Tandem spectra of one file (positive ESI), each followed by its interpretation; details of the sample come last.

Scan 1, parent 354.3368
vs (>70%) | 88.0758 [C4H10NO+]
s (30-70%) | 354.3370 [C22H44NO2+ precursor] 103.0755 [C5H11O2+]
w (<10%) | 71.0859 [C5H11+] 95.0855 [C7H11+] 57.0704 [C4H9+] 59.0496
What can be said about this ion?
Ion C22H44NO2+, likely [M+H]+ of C22H43NO2; structure open. Confidence 0.86. RT 6.1 min.
Chance of each structure for C22H43NO2 [M+H]+: 1-morpholin-4-yloctadecan-1-one, CCCCCCCCCCCCCCCCCC(=O)N1CCOCC1 (26%) | none of these (74%)

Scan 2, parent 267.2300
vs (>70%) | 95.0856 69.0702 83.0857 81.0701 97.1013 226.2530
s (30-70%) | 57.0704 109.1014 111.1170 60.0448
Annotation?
Low-mass fragments fit 111.1170 C8H15+, 97.1013 C7H13+, 95.0856 C7H11+, 60.0448 C2H6NO+, 57.0704 C4H9+. No formula scored well. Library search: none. RT 4.8 min.

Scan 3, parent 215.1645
vs (>70%) | 80.9480 81.0701 [C6H9+] 95.0856 [C7H11+] 151.9376 201.1493 [C11H21O3+ (CH2 lost)]
s (30-70%) | 147.1171 [C11H15+ (CH8O3 lost)] 137.1329 [C10H17+ (C2H6O3 lost)] 83.0856 [C6H11+] 151.9417 74.0968
Best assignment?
The ion is C12H23O3+. Confidence 0.95. RT 4.6 min.

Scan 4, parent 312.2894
vs (>70%) | 198.1496 [C11H20NO2+] 140.1439 [C9H18N+] 81.0701 [C6H9+] 60.0448 [C2H6NO+]
s (30-70%) | 95.0856 [C7H11+] 280.2354 70.0654 [C4H8N+] 57.0704 [C4H9+] 109.1014 [C8H13+] 69.0702 [C5H9+]
Annotation?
The ion is C19H38NO2+. A better scan would help confirm this. Confidence 0.94. RT 5.6 min.

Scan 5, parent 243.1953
vs (>70%) | 62.0605 95.0856 [C7H11+]
s (30-70%) | 85.0650 [C5H9O+] 109.1014 [C8H13+] 243.1958 [C14H27O3+ precursor] 81.0700 [C6H9+] 57.0704 [C4H9+] 97.1013 [C7H13+] 123.1171 [C9H15+] 69.0702 [C5H9+]
Identity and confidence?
The ion is C14H27O3+. Confidence 0.98. RT 4.9 min.

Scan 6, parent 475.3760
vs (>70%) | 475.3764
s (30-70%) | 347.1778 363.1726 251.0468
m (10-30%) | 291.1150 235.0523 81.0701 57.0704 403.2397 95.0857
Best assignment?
The ion is C28H52NaO4+. This ion alone may not settle the call. RT 6.0 min.

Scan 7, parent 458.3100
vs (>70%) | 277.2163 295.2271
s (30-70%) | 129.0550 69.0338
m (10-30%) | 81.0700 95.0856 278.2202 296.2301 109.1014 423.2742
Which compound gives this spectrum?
Precursor loses H2O + NH3 to 423.2742. Low-mass fragments fit 129.0550 C6H9O3+, 109.1014 C8H13+, 95.0856 C7H11+, 81.0700 C6H9+, 69.0338 C4H5O+. No formula scored well. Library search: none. RT 5.1 min.

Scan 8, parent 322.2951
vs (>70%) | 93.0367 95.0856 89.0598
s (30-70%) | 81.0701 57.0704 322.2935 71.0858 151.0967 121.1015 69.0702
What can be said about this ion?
Low-mass fragments fit 151.0967 C6H15O4+, 121.1015 C9H13+, 95.0856 C7H11+, 89.0598 C4H9O2+, 81.0701 C6H9+, 71.0858 C5H11+, 69.0702 C5H9+, 57.0704 C4H9+. Possible markers: 89.0598 (polyethylene glycol unit). No formula scored well. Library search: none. RT 5.4 min.

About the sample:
Organism or sample type: Mus musculus
MS platform: Q Exactive
This injection: material: blood plasma; time: 10 weeks
Data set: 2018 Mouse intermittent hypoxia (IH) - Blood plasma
Keywords: intermittent hypoxia, Blood plasma
